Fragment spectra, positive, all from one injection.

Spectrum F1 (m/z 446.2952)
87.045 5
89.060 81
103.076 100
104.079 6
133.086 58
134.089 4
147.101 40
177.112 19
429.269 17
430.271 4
Likely nonaethylene glycol monomethyl ether, COCCOCCOCCOCCOCCOCCOCCOCCOCCO (C19H40O10, [M+NH4]+). Class: Organooxygen compounds. RT = 153 s.
Peak formulas, by exact mass: 429.269 = C19H41O10+ loss of NH3; 177.112 = C8H17O4+; 147.101 = C7H15O3+; 103.076 = C5H11O2+; 89.060 = C4H9O2+; 87.045 = C4H7O2+
Possible structures for C19H40O10 [M+NH4]+ (probability): nonaethylene glycol monomethyl ether, COCCOCCOCCOCCOCCOCCOCCOCCOCCO, p=0.73; not listed, p=0.27

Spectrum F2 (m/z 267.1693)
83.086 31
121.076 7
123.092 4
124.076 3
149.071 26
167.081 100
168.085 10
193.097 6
Tentative composition C14H23N2O3+. RT = 148 s.
Peak formulas, by exact mass: 193.097 = C10H13N2O2+ loss of C4H10O; 167.081 = C8H11N2O2+ loss of C6H12O; 149.071 = C8H9N2O+ loss of C6H14O2; 123.092 = C7H11N2+ loss of C7H12O3; 121.076 = C7H9N2+ loss of C7H14O3; 83.086 = C6H11+ loss of C8H12N2O3

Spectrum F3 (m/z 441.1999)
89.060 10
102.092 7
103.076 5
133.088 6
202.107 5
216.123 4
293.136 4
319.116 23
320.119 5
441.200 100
C23H26N6NaO2+; most likely C23H26N6O2 as [M+Na]+. No structure assigned. Class: Benzene and substituted derivatives. Another ion of the same compound would help confirm this. RT = 155 s.
Peak formulas, by exact mass: 441.200 = precursor; 319.116 = C16H16N4NaO2+ loss of C7H10N2; 216.123 = C9H15N5Na+; 202.107 = C8H13N5Na+; 103.076 = C5H11O2+; 102.092 = C5H12NO+

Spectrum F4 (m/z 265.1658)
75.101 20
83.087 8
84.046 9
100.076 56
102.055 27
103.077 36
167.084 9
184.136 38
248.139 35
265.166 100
Tentative composition C13H21N4O2+. This scan alone may not settle the call. RT = 139 s

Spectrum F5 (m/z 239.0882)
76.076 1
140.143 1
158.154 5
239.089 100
Ion formula C10H16NaO5+; adduct and structure open. Another ion of the same compound would help confirm this. RT = 145 s

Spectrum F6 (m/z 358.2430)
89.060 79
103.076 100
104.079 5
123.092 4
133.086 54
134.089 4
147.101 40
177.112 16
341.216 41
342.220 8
Likely COCCOCCOCCOCCOCCOCCOCCO (C15H32O8, [M+NH4]+). Class: Organooxygen compounds. RT = 141 s.
Peak formulas, by exact mass: 341.216 = C15H33O8+ loss of NH3; 177.112 = C8H17O4+ loss of C7H19NO4; 147.101 = C7H15O3+; 103.076 = C5H11O2+; 89.060 = C4H9O2+
Possible structures for C15H32O8 [M+NH4]+ (probability): COCCOCCOCCOCCOCCOCCOCCO, p=0.76; not listed, p=0.24

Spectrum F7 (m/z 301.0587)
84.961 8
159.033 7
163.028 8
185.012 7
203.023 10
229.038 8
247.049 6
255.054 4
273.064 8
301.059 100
Reads as metal adduct ion. RT = 150 s

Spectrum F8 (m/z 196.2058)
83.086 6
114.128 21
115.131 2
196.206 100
Likely N,N-Dicyclohexylmethylamine, CN(C1CCCCC1)C1CCCCC1 (C13H25N, [M+H]+). Class: Organonitrogen compounds. RT = 155 s.
Peak formulas, by exact mass: 196.206 = precursor; 114.128 = C7H16N+ loss of C6H10; 83.086 = C6H11+ loss of C7H15N
Possible structures for C13H25N [M+H]+ (probability): N,N-Dicyclohexylmethylamine, CN(C1CCCCC1)C1CCCCC1, p=0.88; N-hept-6-enylcyclohexanamine, C=CCCCCCNC1CCCCC1, p=0.05; not listed, p=0.07

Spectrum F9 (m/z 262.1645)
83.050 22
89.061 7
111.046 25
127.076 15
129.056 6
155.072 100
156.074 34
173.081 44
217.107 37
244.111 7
Tentative composition C12H24NO5+. This scan alone may not settle the call. RT = 143 s

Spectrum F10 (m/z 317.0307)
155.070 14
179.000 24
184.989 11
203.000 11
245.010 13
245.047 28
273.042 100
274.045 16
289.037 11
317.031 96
Neutral losses: CO to 289.037, CO2 to 273.042, C5H8O4 to 184.989. RT = 144 s

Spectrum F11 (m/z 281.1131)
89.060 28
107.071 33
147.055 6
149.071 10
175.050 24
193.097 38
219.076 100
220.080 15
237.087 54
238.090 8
Tentative composition C13H17N2O5+. Another ion of the same compound would help confirm this. RT = 141 s.
Peak formulas, by exact mass: 237.087 = C11H13N2O4+ loss of C2H4O; 219.076 = C11H11N2O3+ loss of C2H6O2; 193.097 = C10H13N2O2+ loss of C3H4O3; 175.050 = C9H7N2O2+ loss of C4H10O3; 149.071 = C8H9N2O+ loss of C5H8O4; 147.055 = C8H7N2O+ loss of C5H10O4; 107.071 = C4H11O3+ loss of C9H6N2O2; 89.060 = C4H9O2+ loss of C9H8N2O3

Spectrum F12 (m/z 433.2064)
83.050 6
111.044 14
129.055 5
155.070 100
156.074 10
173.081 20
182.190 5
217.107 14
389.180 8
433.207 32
Tentatively 1,4,7,14,17,20-hexaoxacyclohexacosane-8,13,21,26-tetrone, O=C1CCCCC(=O)OCCOCCOC(=O)CCCCC(=O)OCCOCCO1 (C20H32O10, [M+H]+). Class: Carboxylic acids and derivatives. RT = 151 s.
Peak formulas, by exact mass: 433.207 = precursor; 389.180 = C18H29O9+ loss of C2H4O; 217.107 = C10H17O5+; 173.081 = C8H13O4+; 129.055 = C6H9O3+; 111.044 = C6H7O2+; 83.050 = C5H7O+
Possible structures for C20H32O10 [M+H]+ (probability): 1,4,7,14,17,20-hexaoxacyclohexacosane-8,13,21,26-tetrone, O=C1CCCCC(=O)OCCOCCOC(=O)CCCCC(=O)OCCOCCO1, p=0.67; not listed, p=0.33

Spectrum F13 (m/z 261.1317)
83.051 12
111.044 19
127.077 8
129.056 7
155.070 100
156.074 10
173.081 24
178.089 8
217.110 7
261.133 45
Reads as magnesium adduct ion (MgC12H19N3O2+). RT = 142 s

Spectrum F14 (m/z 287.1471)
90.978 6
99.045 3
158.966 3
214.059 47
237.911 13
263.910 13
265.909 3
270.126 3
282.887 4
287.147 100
Tentative composition C13H20N4NaO2+. Another ion of the same compound would help confirm this. RT = 140 s.
Peak formulas, by exact mass: 287.147 = precursor; 214.059 = C9H9N3NaO2+ loss of C4H11N; 99.045 = C5H7O2+ loss of C8H13N4Na

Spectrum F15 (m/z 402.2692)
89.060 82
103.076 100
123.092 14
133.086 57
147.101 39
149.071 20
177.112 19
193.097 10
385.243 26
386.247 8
Likely COCCOCCOCCOCCOCCOCCOCCOCCO (C17H36O9, [M+NH4]+). Class: Organooxygen compounds. RT = 151 s.
Peak formulas, by exact mass: 385.243 = C17H37O9+ loss of NH3; 177.112 = C8H17O4+; 147.101 = C7H15O3+; 103.076 = C5H11O2+; 89.060 = C4H9O2+
Possible structures for C17H36O9 [M+NH4]+ (probability): COCCOCCOCCOCCOCCOCCOCCOCCO, p=0.76; not listed, p=0.24

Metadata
Sample origin: Homo sapiens
Mass spectrometer: Q Exactive
Study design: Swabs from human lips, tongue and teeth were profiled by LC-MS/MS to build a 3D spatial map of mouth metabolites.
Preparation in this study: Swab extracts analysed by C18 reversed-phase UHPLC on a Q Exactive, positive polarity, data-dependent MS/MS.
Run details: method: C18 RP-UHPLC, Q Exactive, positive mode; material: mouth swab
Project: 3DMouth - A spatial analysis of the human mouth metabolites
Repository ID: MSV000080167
